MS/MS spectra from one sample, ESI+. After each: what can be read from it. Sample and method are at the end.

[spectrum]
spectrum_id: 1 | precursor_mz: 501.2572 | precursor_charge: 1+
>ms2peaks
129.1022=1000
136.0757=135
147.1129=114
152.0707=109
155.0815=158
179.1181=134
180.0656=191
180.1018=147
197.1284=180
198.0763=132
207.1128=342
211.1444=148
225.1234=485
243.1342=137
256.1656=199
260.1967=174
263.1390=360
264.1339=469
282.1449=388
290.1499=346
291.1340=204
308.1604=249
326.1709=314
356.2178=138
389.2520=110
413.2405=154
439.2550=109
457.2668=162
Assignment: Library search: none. No formula scored well. Mass differences fit CO2 to 457.2668. By mass alone: 155.0815 C7H11N2O2+, 152.0707 C8H10NO2+, 147.1129 C6H15N2O2+, 136.0757 C8H10NO+. RT = 2.1 min

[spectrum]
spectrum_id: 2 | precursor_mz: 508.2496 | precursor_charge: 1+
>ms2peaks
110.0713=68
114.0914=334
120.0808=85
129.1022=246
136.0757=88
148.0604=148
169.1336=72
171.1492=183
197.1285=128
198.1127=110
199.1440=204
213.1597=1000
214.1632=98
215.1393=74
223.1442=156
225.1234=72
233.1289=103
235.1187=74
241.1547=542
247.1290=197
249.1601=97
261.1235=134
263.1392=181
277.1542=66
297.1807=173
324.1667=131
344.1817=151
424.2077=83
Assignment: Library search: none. Formula candidates: C21H38N3O11+ (score 0.13, explains 96%). By mass alone: 171.1492 C9H19N2O+, 169.1336 C9H17N2O+, 136.0757 C8H10NO+, 114.0914 C6H12NO+, 110.0713 C5H8N3+. RT = 1.8 min

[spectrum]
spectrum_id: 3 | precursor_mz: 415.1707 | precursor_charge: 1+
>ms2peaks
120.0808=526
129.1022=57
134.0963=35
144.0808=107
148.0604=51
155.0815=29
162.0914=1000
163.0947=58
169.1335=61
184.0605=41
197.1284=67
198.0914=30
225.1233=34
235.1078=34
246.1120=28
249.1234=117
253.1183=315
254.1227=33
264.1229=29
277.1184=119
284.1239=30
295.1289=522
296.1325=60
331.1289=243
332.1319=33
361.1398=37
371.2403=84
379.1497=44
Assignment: Ion C18H27N2O9+, likely [M+H]+ of C18H26N2O9; structure open. RT = 1.5 min.
Annotated peaks: 379.1497 = C18H23N2O7+ (2 H2O lost) | 331.1289 = C17H19N2O5+ (CH8O4 lost) | 295.1289 = C14H19N2O5+ | 277.1184 = C14H17N2O4+ | 253.1183 = C12H17N2O4+ | 249.1234 = C13H17N2O3+ | 197.1284 = C10H17N2O2+ | 184.0605 = C8H10NO4+ | 169.1335 = C9H17N2O+ | 162.0914 = C10H12NO+ | 148.0604 = C5H10NO4+ | 144.0808 = C10H10N+

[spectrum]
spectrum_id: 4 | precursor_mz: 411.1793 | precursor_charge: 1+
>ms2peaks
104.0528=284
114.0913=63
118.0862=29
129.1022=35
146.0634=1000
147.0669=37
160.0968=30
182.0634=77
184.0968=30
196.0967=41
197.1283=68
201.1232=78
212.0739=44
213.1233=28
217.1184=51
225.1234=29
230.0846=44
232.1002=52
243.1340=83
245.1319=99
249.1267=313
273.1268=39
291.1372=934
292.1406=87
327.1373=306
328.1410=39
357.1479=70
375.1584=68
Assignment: Ion C16H31N2O8S+, likely [M+H]+ of C16H30N2O8S; structure open. RT = 2.1 min.
Annotated peaks: 375.1584 = C16H27N2O6S+ (2 H2O lost) | 357.1479 = C16H25N2O5S+ (3 H2O lost) | 327.1373 = C15H23N2O4S+ (CH8O4 lost) | 291.1372 = C12H23N2O4S+ | 249.1267 = C10H21N2O3S+ | 245.1319 = C11H21N2O2S+ | 243.1340 = C11H19N2O4+ | 232.1002 = C10H18NO3S+ | 230.0846 = C10H16NO3S+ | 217.1184 = C9H17N2O4+ | 212.0739 = C10H14NO2S+ | 201.1232 = C9H17N2O3+ | 197.1283 = C10H17N2O2+ | 196.0967 = C10H14NO3+ | 182.0634 = C9H12NOS+ | 146.0634 = C6H12NOS+ | 114.0913 = C6H12NO+ | 104.0528 = C4H10NS+

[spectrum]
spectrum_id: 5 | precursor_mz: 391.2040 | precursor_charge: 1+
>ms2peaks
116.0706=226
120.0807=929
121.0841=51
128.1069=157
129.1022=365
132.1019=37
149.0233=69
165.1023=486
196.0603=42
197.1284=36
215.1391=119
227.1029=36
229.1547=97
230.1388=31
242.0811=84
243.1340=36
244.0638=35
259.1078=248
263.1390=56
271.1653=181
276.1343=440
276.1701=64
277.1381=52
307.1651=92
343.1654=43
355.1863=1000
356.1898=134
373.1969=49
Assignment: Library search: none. No formula scored well. By mass alone: 165.1023 C9H13N2O+, 128.1069 C7H14NO+, 116.0706 C5H10NO2+. RT = 1.7 min

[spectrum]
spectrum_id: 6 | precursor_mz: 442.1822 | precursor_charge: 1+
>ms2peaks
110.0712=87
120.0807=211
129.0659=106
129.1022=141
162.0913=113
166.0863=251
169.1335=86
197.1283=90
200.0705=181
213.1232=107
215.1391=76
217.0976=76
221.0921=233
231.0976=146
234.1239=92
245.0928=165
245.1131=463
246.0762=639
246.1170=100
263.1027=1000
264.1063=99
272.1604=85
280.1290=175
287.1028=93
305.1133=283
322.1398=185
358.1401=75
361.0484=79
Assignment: Tentative composition C19H28N3O9+. RT = 1.5 min.
Annotated peaks: 358.1401 = C18H20N3O5+ (CH8O4 lost) | 322.1398 = C15H20N3O5+ | 305.1133 = C15H17N2O5+ | 280.1290 = C13H18N3O4+ | 272.1604 = C12H22N3O4+ | 263.1027 = C13H15N2O4+ | 246.0762 = C13H12NO4+ | 245.1131 = C10H17N2O5+ | 245.0928 = C13H13N2O3+ | 234.1239 = C12H16N3O2+ | 231.0976 = C9H15N2O5+ | 221.0921 = C11H13N2O3+ | 217.0976 = C12H13N2O2+ | 215.1391 = C10H19N2O3+ | 213.1232 = C10H17N2O3+ | 200.0705 = C12H10NO2+ | 197.1283 = C10H17N2O2+ | 169.1335 = C9H17N2O+ | 166.0863 = C9H12NO2+ | 162.0913 = C10H12NO+ | 129.0659 = C5H9N2O2+ | 110.0712 = C5H8N3+

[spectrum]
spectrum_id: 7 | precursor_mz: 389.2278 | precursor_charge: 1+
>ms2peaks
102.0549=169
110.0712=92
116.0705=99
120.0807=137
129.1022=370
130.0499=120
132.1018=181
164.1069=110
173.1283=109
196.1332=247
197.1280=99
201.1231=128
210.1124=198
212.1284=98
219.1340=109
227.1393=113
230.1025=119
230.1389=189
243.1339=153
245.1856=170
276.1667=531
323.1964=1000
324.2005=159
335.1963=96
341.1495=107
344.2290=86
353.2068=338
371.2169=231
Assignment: Ion C18H33N2O7+, likely [M+H]+ of C18H32N2O7; structure open. RT = 2.1 min.
Ranked candidates for C18H32N2O7 [M+H]+: COC(C(=O)NC1CCC(O)CN=C1O)C(O)C(O)C(O)C=CC(C)(C)C: 0.14 | not listed: 0.86
Annotated peaks: 371.2169 = C18H31N2O6+ (H2O lost) | 353.2068 = C18H29N2O5+ (2 H2O lost) | 335.1963 = C18H27N2O4+ (3 H2O lost) | 323.1964 = C17H27N2O4+ (CH6O3 lost) | 245.1856 = C12H25N2O3+ | 243.1339 = C11H19N2O4+ | 230.1389 = C11H20NO4+ | 230.1025 = C10H16NO5+ | 227.1393 = C11H19N2O3+ | 219.1340 = C9H19N2O4+ | 212.1284 = C11H18NO3+ | 210.1124 = C11H16NO3+ | 201.1231 = C9H17N2O3+ | 197.1280 = C10H17N2O2+ | 196.1332 = C11H18NO2+ | 173.1283 = C8H17N2O2+ | 164.1069 = C10H14NO+ | 132.1018 = C6H14NO2+ | 130.0499 = C5H8NO3+ | 116.0705 = C5H10NO2+ | 102.0549 = C4H8NO2+

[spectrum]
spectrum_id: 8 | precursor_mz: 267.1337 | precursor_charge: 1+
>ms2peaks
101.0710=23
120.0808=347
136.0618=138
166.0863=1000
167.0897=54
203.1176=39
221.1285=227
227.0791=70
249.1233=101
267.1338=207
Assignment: [M+H]+ of C13H18N2O4; probably H-Thr-Phe-OH, CC(O)C(N)C(=O)NC(Cc1ccccc1)C(=O)O or a near isomer. RT = 1.0 min.
Ranked candidates for C13H18N2O4 [M+H]+: H-Thr-Phe-OH, CC(O)C(N)C(=O)NC(Cc1ccccc1)C(=O)O: 0.84 | not listed: 0.16
Annotated peaks: 267.1338 = precursor | 249.1233 = C13H17N2O3+ (H2O lost) | 221.1285 = C12H17N2O2+ (CH2O2 lost) | 166.0863 = C9H12NO2+

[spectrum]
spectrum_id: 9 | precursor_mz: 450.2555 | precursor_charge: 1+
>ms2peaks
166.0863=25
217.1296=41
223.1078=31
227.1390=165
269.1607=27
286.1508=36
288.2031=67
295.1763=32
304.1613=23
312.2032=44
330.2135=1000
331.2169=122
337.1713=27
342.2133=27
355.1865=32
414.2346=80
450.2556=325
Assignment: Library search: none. No formula scored well. RT = 0.9 min

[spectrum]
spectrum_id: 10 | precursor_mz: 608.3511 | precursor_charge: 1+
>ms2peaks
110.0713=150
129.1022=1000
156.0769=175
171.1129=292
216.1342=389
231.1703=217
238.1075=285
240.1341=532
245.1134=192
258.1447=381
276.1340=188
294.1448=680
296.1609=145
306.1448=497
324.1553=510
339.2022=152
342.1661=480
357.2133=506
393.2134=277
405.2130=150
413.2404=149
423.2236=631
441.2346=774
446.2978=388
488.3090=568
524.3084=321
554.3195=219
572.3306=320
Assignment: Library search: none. No formula scored well. Mass differences fit 2 H2O to 572.3306, 3 H2O to 554.3195, C6H10O5 to 446.2978. By mass alone: 171.1129 C8H15N2O2+, 156.0769 C6H10N3O2+, 110.0713 C5H8N3+. Often a marker: 110.0713 (histidine immonium); isomers are possible. RT = 1.7 min

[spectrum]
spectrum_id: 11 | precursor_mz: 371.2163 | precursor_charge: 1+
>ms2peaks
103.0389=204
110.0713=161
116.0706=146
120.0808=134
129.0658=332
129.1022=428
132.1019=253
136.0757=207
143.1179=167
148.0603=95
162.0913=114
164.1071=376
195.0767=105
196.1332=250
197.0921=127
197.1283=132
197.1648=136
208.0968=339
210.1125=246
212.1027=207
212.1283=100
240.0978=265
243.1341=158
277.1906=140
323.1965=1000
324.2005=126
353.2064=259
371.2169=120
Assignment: Tentative composition C18H31N2O6+. A better scan would help confirm this. RT = 2.1 min.
Annotated peaks: 371.2169 = precursor | 353.2064 = C18H29N2O5+ (H2O lost) | 323.1965 = C17H27N2O4+ (CH4O2 lost) | 277.1906 = C16H25N2O2+ (C2H6O4 lost) | 243.1341 = C11H19N2O4+ | 212.1283 = C11H18NO3+ | 210.1125 = C11H16NO3+ | 208.0968 = C11H14NO3+ | 197.1648 = C11H21N2O+ | 197.1283 = C10H17N2O2+ | 197.0921 = C9H13N2O3+ | 196.1332 = C11H18NO2+ | 195.0767 = C9H11N2O3+ | 164.1071 = C10H14NO+ | 162.0913 = C10H12NO+ | 148.0603 = C5H10NO4+ | 143.1179 = C7H15N2O+ | 136.0757 = C8H10NO+ | 132.1019 = C6H14NO2+ | 129.0658 = C5H9N2O2+ | 116.0706 = C5H10NO2+ | 103.0389 = C4H7O3+

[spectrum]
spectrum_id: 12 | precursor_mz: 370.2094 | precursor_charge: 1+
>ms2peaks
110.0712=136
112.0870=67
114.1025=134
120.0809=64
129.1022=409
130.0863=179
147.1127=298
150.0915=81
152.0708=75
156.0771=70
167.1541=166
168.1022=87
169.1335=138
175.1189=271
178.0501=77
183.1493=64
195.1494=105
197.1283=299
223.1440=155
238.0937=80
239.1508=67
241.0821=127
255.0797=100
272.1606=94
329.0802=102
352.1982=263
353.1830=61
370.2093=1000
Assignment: Tentative composition C16H28N5O5+. RT = 0.8 min.
Annotated peaks: 370.2093 = precursor | 353.1830 = C16H25N4O5+ (NH3 lost) | 352.1982 = C16H26N5O4+ (H2O lost) | 272.1606 = C12H22N3O4+ (C4H6N2O lost) | 241.0821 = C10H13N2O5+ | 239.1508 = C11H19N4O2+ | 238.0937 = C9H12N5O3+ | 223.1440 = C12H19N2O2+ | 197.1283 = C10H17N2O2+ | 195.1494 = C11H19N2O+ | 183.1493 = C10H19N2O+ | 178.0501 = C9H8NO3+ | 175.1189 = C6H15N4O2+ | 169.1335 = C9H17N2O+ | 168.1022 = C9H14NO2+ | 167.1541 = C10H19N2+ | 156.0771 = C6H10N3O2+ | 152.0708 = C8H10NO2+ | 150.0915 = C9H12NO+ | 147.1127 = C6H15N2O2+ | 130.0863 = C6H12NO2+ | 114.1025 = C5H12N3+ | 112.0870 = C5H10N3+ | 110.0712 = C5H8N3+

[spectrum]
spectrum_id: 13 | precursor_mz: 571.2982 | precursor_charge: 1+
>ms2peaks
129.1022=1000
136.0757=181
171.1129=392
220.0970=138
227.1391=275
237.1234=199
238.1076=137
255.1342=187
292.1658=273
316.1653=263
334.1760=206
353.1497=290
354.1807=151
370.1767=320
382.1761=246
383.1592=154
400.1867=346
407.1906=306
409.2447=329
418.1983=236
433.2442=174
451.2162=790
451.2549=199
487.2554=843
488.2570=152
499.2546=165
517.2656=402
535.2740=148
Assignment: Tentative composition C26H43N4O10+. RT = 1.5 min.
Annotated peaks: 517.2656 = C26H37N4O7+ (3 H2O lost) | 451.2162 = C18H33N3O10+• | 418.1983 = C23H30O7+• | 409.2447 = C20H33N4O5+ | 407.1906 = C18H31O10+ | 383.1592 = C18H25NO8+• | 334.1760 = C17H24N3O4+ | 316.1653 = C17H22N3O3+ | 292.1658 = C15H22N3O3+ | 255.1342 = C12H19N2O4+ | 238.1076 = C12H16NO4+ | 237.1234 = C12H17N2O3+ | 227.1391 = C11H19N2O3+ | 220.0970 = C12H14NO3+ | 171.1129 = C8H15N2O2+ | 136.0757 = C8H10NO+

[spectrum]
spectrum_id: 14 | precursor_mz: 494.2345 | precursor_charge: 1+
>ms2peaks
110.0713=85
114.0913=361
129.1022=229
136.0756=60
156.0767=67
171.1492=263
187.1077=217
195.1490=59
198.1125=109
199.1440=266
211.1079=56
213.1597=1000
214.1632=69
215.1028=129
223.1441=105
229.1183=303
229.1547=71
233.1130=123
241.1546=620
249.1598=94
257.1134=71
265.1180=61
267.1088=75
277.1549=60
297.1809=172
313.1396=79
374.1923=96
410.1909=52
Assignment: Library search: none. Formula candidates: C20H36N3O11+ (score 0.25, explains 97%). By mass alone: 171.1492 C9H19N2O+, 156.0767 C6H10N3O2+, 136.0756 C8H10NO+, 114.0913 C6H12NO+, 110.0713 C5H8N3+. RT = 1.7 min

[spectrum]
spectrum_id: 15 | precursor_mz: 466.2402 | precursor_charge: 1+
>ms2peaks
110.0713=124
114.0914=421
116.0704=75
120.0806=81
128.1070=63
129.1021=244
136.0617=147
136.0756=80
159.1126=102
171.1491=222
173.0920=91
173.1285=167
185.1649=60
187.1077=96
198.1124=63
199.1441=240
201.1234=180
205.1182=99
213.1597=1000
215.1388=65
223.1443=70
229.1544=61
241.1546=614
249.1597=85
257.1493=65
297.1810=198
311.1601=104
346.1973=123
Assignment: Tentative composition C19H36N3O10+. Another ion of the same compound would help confirm this. RT = 1.6 min.
Annotated peaks: 346.1973 = C15H28N3O6+ | 297.1810 = C15H25N2O4+ | 257.1493 = C12H21N2O4+ | 249.1597 = C14H21N2O2+ | 241.1546 = C12H21N2O3+ | 229.1544 = C11H21N2O3+ | 223.1443 = C12H19N2O2+ | 215.1388 = C10H19N2O3+ | 213.1597 = C11H21N2O2+ | 205.1182 = C8H17N2O4+ | 201.1234 = C9H17N2O3+ | 199.1441 = C10H19N2O2+ | 198.1124 = C10H16NO3+ | 187.1077 = C8H15N2O3+ | 185.1649 = C10H21N2O+ | 173.1285 = C8H17N2O2+ | 173.0920 = C7H13N2O3+ | 171.1491 = C9H19N2O+ | 159.1126 = C7H15N2O2+ | 136.0756 = C8H10NO+ | 128.1070 = C7H14NO+ | 116.0704 = C5H10NO2+ | 114.0914 = C6H12NO+ | 110.0713 = C5H8N3+

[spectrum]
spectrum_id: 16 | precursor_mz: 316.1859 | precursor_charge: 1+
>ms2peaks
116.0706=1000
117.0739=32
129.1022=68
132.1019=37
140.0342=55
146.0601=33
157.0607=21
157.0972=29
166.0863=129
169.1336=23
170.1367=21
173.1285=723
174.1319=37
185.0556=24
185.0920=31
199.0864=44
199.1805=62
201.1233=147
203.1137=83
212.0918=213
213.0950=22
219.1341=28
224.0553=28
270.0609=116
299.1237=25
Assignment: Tentatively Leu-Ser-Pro, CC(C)CC(N)C(=O)NC(CO)C(=O)N1CCCC1C(=O)O or a related isomer (C14H25N3O5, [M+H]+). RT = 1.5 min.
Annotated peaks: 212.0918 = C10H14NO4+ | 201.1233 = C9H17N2O3+ | 199.1805 = C11H23N2O+ | 199.0864 = C12H11N2O+ | 173.1285 = C8H17N2O2+ | 166.0863 = C9H12NO2+ | 140.0342 = C6H6NO3+ | 116.0706 = C5H10NO2+

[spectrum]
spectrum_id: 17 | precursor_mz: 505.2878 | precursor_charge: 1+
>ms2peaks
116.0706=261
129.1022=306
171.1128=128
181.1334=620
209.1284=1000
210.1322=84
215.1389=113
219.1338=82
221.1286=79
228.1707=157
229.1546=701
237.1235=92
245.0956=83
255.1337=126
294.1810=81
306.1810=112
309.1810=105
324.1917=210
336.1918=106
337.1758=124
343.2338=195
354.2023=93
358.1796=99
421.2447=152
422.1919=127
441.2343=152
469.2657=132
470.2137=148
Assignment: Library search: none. No formula scored well. Mass differences fit 2 H2O to 469.2657, C6H10O5 to 343.2338. By mass alone: 171.1128 C8H15N2O2+, 116.0706 C5H10NO2+. RT = 0.7 min

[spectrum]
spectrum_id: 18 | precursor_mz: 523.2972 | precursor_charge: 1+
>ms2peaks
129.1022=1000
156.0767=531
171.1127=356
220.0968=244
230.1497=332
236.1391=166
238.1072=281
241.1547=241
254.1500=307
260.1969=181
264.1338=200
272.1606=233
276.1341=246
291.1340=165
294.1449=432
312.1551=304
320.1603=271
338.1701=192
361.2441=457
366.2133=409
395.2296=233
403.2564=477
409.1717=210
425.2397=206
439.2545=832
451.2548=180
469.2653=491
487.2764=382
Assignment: Tentative composition C22H43N4O10+. RT = 1.0 min.
Annotated peaks: 487.2764 = C22H39N4O8+ (2 H2O lost) | 469.2653 = C22H37N4O7+ (3 H2O lost) | 403.2564 = C18H35N4O6+ | 395.2296 = C19H31N4O5+ | 366.2133 = C16H32NO8+ | 361.2441 = C16H33N4O5+ | 276.1341 = C14H18N3O3+ | 272.1606 = C12H22N3O4+ | 264.1338 = C13H18N3O3+ | 260.1969 = C12H26N3O3+ | 254.1500 = C12H20N3O3+ | 241.1547 = C12H21N2O3+ | 238.1072 = C12H16NO4+ | 236.1391 = C12H18N3O2+ | 230.1497 = C10H20N3O3+ | 220.0968 = C12H14NO3+ | 171.1127 = C8H15N2O2+ | 156.0767 = C6H10N3O2+

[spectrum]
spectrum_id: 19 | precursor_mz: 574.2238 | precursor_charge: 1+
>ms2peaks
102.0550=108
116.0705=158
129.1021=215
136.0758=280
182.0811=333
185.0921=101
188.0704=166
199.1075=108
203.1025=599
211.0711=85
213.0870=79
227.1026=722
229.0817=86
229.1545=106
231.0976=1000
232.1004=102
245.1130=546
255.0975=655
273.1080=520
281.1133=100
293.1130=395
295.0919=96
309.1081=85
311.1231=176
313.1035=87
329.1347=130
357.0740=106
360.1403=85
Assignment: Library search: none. Formula candidates: C24H36N3O13+ (score 0.12, explains 97%). By mass alone: 136.0758 C8H10NO+, 116.0705 C5H10NO2+, 102.0550 C4H8NO2+. Often a marker: 136.0758 (tyrosine immonium); isomers are possible. RT = 1.0 min

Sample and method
Sample origin: Roseateles sp. YR242
Instrument: Q Exactive
Study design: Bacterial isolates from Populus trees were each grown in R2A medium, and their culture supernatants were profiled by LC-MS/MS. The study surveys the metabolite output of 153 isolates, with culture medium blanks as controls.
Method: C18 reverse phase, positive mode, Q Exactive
Extract: methanol-water (1:1)
Medium: R2A
Material: culture supernatant
Strain: Roseateles sp. YR242
Study: Populus trees 153 microbial isolates
Keywords: Populus tree, Plant-microbiome
